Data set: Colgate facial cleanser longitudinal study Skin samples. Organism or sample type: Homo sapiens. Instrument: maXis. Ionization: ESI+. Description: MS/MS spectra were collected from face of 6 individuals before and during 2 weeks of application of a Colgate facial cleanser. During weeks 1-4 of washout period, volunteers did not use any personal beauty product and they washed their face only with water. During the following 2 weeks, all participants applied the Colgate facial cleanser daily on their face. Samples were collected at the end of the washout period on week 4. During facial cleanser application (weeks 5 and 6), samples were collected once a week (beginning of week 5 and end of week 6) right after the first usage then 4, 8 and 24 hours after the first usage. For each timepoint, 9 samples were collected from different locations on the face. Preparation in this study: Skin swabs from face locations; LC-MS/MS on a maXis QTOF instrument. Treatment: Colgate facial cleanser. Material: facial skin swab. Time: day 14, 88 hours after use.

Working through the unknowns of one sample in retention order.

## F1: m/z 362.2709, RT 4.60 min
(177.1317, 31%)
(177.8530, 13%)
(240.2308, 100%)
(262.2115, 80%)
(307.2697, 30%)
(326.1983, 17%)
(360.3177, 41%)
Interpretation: Composition C22H36NO3+; not identified further. This scan alone may not settle the call.

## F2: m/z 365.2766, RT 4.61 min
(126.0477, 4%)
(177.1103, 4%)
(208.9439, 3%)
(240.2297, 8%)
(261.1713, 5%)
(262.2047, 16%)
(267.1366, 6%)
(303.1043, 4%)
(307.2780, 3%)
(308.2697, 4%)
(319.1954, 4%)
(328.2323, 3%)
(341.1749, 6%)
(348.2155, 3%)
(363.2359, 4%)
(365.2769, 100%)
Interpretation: Best ion formula, uncertain: C19H38N2NaO3+.

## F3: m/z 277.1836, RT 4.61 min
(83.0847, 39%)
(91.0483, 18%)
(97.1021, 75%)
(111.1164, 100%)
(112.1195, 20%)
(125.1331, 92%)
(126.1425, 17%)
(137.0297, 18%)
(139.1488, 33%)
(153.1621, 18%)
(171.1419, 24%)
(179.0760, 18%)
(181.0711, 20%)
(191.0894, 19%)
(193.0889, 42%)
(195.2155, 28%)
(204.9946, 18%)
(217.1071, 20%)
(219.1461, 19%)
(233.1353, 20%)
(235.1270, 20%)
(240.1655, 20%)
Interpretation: Best ion formula, uncertain: C14H29O3S+.

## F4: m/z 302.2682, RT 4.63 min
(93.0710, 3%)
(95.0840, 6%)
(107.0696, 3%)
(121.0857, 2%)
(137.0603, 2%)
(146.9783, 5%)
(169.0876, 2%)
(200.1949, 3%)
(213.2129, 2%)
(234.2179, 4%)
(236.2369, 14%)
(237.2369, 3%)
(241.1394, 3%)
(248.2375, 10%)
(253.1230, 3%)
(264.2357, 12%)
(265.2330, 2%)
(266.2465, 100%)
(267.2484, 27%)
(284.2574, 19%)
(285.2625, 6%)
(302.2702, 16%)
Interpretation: Best ion formula, uncertain: C17H36NO3+. This scan alone may not settle the call. Estimated probability 0.84.
Fragment ions: 236.2369 = C16H30N+ loss of CH6O3; 248.2375 = C17H30N+ loss of 3 H2O; 266.2465 = C17H32NO+ loss of 2 H2O; 284.2574 = C17H34NO2+ loss of H2O; 302.2702 = precursor

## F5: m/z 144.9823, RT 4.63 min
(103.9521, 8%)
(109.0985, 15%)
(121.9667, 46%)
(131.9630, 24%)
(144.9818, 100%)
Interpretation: Best ion formula, uncertain: C5H2N2NaS+. This scan alone may not settle the call.

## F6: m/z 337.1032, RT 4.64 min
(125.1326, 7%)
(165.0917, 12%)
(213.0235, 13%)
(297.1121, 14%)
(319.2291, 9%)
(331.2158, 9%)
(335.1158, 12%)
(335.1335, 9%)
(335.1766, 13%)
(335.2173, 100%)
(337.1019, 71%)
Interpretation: Best ion formula, uncertain: C18H18NaO5+. Another ion of the same compound would help confirm this.

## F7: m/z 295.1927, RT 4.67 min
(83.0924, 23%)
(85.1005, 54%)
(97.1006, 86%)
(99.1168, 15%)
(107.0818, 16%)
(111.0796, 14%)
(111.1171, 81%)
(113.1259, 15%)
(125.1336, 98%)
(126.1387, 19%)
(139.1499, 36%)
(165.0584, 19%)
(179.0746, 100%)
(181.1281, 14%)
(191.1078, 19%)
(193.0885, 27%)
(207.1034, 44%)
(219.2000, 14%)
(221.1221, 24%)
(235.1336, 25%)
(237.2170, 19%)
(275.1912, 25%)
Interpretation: Likely formula C14H30O4S ([M+H]+, ion C14H31O4S+). Estimated probability 0.73.
Fragment ions: 85.1005 = C6H13+; 97.1006 = C7H13+ loss of C7H18O4S; 99.1168 = C7H15+ loss of C7H16O4S; 111.0796 = C7H11O+ loss of C7H20O3S; 111.1171 = C8H15+ loss of C6H16O4S; 125.1336 = C9H17+ loss of C5H14O4S; 165.0584 = C6H13O3S+ loss of C8H18O; 179.0746 = C7H15O3S+ loss of C7H16O; 193.0885 = C8H17O3S+ loss of C6H14O; 207.1034 = C9H19O3S+ loss of C5H12O; 221.1221 = C10H21O3S+ loss of C4H10O
Chance of each structure for C14H30O4S [M+H]+: sodium-tetradecyl-sulfate, CCCCC(CC)CCC(CC(C)C)OS(=O)(=O)O, p=25%; 9-hydroxytetradecane-3-sulfonic acid, CCCCCC(O)CCCCCC(CC)S(=O)(=O)O, p=5%; 7-hydroxytetradecane-5-sulfonic acid, CCCCCCCC(O)CC(CCCC)S(=O)(=O)O, p=4%; 9-hydroxytetradecane-2-sulfonic acid, CCCCCC(O)CCCCCCC(C)S(=O)(=O)O, p=3%; something else, p=63%

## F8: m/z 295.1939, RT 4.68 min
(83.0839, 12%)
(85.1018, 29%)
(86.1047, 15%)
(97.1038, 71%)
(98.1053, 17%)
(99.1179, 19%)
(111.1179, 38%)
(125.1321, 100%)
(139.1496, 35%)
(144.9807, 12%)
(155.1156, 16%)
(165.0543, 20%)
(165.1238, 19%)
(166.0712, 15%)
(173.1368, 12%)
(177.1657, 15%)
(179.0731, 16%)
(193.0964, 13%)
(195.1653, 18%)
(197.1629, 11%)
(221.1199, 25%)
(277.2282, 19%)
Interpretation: Best ion formula, uncertain: C14H31O4S+. Some main peaks are unassigned, so the spectrum may be mixed.

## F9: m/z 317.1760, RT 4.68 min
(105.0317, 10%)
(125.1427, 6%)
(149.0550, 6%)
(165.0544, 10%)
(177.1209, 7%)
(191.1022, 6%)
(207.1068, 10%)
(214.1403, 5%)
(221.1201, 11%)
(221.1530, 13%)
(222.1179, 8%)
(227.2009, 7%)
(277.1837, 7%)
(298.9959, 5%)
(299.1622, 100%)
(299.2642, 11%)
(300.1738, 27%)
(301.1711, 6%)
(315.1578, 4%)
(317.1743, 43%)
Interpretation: Best ion formula, uncertain: C19H25O4+. This scan alone may not settle the call. Estimated probability 0.88.
Fragment ions: 165.0544 = C9H9O3+ loss of C10H16O; 221.1530 = C14H21O2+ loss of C5H4O2; 299.1622 = C19H23O3+ loss of H2O; 317.1743 = precursor

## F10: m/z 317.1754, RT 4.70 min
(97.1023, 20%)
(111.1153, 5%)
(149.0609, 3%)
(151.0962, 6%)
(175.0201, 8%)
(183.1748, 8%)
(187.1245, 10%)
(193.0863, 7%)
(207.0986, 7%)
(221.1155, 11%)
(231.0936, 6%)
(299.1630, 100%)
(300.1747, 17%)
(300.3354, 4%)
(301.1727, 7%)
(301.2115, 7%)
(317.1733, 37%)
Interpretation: Best ion formula, uncertain: C19H25O4+. This scan alone may not settle the call. Estimated probability 0.81.
Fragment ions: 97.1023 = C7H13+; 151.0962 = C6H15O4+ loss of C13H10; 193.0863 = C11H13O3+ loss of C8H12O; 299.1630 = C19H23O3+ loss of H2O; 317.1733 = precursor

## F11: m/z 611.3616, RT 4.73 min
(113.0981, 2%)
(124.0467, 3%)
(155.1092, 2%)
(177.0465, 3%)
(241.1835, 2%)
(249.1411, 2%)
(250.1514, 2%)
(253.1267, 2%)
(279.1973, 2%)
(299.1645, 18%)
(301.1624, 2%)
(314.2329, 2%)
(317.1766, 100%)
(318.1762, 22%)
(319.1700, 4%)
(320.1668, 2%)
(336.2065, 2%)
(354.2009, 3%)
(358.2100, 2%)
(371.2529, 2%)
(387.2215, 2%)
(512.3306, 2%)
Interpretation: Best ion formula, uncertain: C28H60NaO8S2+. Estimated probability 0.67.

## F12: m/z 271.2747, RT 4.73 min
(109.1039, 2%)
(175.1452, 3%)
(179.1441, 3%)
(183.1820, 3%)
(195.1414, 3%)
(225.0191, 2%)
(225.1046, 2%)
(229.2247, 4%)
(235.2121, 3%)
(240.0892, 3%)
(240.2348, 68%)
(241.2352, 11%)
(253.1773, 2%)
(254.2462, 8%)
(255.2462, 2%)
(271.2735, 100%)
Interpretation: Best ion formula, uncertain: C16H35N2O+. This scan alone may not settle the call.

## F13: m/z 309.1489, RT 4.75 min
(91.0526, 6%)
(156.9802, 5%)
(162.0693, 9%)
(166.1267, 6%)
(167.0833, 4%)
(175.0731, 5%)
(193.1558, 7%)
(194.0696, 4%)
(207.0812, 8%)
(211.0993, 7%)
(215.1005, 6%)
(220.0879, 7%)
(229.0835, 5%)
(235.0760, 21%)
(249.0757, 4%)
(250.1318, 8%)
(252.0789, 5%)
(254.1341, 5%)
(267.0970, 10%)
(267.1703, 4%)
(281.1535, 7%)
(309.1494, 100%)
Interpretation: Best ion formula, uncertain: C20H21O3+.

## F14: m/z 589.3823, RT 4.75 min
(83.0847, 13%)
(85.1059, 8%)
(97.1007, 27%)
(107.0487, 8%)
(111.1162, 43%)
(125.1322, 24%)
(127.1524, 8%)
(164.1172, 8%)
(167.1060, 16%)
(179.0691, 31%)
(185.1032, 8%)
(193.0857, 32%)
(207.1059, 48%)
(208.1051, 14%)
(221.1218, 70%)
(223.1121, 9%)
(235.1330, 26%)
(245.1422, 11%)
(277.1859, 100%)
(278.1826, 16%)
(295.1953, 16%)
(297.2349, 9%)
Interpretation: Composition C28H61O8S2+; not identified further. Estimated probability 0.96.
Fragment ions: 83.0847 = C6H11+; 97.1007 = C7H13+; 107.0487 = C7H7O+; 111.1162 = C8H15+; 125.1322 = C9H17+; 167.1060 = C10H15O2+; 179.0691 = C10H11O3+; 193.0857 = C11H13O3+; 207.1059 = C9H19O3S+; 221.1218 = C10H21O3S+; 235.1330 = C14H19O3+; 295.1953 = C14H31O4S+

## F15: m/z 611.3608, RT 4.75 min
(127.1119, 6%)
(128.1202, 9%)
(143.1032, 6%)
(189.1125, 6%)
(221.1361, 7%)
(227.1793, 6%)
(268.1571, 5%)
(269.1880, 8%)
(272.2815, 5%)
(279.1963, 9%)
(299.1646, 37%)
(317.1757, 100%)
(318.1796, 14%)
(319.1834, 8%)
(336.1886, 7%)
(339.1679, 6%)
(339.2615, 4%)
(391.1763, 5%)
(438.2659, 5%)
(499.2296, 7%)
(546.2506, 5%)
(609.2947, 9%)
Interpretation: Best ion formula, uncertain: C29H55O13+. This scan alone may not settle the call. Estimated probability 0.82.
Fragment ions: 127.1119 = C8H15O+; 189.1125 = C9H17O4+; 227.1793 = C17H23+; 269.1880 = C19H25O+; 279.1963 = C17H27O3+; 299.1646 = C19H23O3+; 317.1757 = C19H25O4+; 339.1679 = C14H27O9+

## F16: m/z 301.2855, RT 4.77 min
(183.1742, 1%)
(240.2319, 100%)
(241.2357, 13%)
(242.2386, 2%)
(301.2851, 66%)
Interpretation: [M+H]+ of C17H36N2O2; probably lauramidopropyl dimethylamine oxide, CCCCCCCCCCCC(=O)NCCC[N+](C)(C)[O-] or a near isomer. Class: Fatty Acyls. Estimated probability 0.76.
Fragment ions: 240.2319 = C15H30NO+ loss of C2H7NO; 301.2851 = precursor
Chance of each structure for C17H36N2O2 [M+H]+: lauramidopropyl dimethylamine oxide, CCCCCCCCCCCC(=O)NCCC[N+](C)(C)[O-], p=76%; something else, p=24%

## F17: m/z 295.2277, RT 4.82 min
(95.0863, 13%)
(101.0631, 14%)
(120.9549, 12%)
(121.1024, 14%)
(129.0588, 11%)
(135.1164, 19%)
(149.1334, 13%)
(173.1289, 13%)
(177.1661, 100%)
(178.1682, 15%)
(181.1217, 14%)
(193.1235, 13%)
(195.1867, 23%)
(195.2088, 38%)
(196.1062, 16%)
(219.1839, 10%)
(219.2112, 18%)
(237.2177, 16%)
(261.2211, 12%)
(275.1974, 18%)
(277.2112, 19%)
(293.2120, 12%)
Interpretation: Composition C18H31O3+; not identified further. This scan alone may not settle the call. Some main peaks are unassigned, so the spectrum may be mixed.

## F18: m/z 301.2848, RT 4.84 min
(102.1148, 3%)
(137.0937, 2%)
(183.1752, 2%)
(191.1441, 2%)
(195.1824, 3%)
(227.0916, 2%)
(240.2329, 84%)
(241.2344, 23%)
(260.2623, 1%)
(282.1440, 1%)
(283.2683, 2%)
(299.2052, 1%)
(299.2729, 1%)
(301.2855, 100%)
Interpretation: Likely formula C17H36N2O2 ([M+H]+, ion C17H37N2O2+). This scan alone may not settle the call. Estimated probability 0.90.
Fragment ions: 240.2329 = C15H30NO+ loss of C2H7NO; 301.2855 = precursor
Chance of each structure for C17H36N2O2 [M+H]+: lauramidopropyl dimethylamine oxide, CCCCCCCCCCCC(=O)NCCC[N+](C)(C)[O-], p=45%; something else, p=55%

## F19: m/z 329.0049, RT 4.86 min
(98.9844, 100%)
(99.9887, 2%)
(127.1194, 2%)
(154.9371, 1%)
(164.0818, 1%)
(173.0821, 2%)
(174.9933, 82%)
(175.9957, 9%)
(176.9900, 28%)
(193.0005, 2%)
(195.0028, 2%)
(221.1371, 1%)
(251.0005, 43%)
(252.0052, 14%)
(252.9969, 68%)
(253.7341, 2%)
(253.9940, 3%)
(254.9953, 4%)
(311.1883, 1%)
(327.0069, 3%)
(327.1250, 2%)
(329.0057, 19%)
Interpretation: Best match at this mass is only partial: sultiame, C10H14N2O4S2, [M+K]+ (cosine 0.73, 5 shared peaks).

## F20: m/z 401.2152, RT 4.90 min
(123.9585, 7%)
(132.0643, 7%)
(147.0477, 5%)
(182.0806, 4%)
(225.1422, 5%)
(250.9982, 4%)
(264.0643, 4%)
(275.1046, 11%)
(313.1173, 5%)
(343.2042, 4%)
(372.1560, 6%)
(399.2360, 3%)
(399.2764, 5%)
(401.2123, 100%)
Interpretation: Best ion formula, uncertain: C18H34NaO8+. This scan alone may not settle the call.

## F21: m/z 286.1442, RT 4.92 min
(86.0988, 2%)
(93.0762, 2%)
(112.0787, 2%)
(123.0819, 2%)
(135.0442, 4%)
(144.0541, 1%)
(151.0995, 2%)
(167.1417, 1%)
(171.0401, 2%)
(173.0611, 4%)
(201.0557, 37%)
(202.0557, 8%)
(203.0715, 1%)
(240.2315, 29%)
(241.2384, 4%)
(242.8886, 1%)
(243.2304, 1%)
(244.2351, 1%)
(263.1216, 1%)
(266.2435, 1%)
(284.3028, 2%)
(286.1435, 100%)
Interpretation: Composition C17H20NO3+; not identified further. This scan alone may not settle the call. Estimated probability 0.93.
Fragment ions: 123.0819 = C8H11O+ loss of C9H9NO2; 135.0442 = C8H7O2+ loss of C9H13NO; 173.0611 = C11H9O2+ loss of C6H11NO; 201.0557 = C12H9O3+ loss of C5H11N; 286.1435 = precursor

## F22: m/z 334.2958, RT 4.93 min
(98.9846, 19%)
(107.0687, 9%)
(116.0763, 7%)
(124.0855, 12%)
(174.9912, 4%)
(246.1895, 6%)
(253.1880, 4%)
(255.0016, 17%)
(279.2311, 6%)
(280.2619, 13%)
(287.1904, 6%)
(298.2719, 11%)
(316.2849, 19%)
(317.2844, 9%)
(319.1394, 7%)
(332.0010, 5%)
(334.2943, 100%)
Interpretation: Best ion formula, uncertain: C18H40NO4+. This scan alone may not settle the call.
